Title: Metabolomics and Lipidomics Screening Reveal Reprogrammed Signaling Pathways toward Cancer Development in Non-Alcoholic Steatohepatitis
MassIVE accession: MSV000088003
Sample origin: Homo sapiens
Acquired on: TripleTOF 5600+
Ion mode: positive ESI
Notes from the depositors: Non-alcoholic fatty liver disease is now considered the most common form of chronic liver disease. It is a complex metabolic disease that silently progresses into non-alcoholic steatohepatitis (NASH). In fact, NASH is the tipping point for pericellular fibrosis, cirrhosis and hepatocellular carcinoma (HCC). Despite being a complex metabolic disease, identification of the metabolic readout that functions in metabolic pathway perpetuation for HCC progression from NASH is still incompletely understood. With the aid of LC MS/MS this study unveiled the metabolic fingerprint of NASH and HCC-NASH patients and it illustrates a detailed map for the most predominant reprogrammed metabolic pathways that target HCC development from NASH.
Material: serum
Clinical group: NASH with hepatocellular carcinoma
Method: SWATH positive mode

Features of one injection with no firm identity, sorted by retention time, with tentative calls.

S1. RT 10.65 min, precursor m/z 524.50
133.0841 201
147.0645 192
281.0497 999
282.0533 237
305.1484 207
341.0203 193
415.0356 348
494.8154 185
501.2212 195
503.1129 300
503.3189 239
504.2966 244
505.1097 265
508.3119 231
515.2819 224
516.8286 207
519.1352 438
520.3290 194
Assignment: Reads as siloxane background ion. This scan alone may not settle the call.

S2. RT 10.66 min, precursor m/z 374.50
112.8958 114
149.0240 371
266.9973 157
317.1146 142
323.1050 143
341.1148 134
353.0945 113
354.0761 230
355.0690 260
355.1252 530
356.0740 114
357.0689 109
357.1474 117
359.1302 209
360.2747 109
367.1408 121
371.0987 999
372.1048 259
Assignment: Reads as siloxane background ion. This scan alone may not settle the call.

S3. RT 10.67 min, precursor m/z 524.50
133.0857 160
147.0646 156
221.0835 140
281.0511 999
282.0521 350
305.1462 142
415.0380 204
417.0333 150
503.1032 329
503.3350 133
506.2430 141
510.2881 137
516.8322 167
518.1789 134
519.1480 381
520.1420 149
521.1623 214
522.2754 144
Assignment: Reads as siloxane background ion. This scan alone may not settle the call.
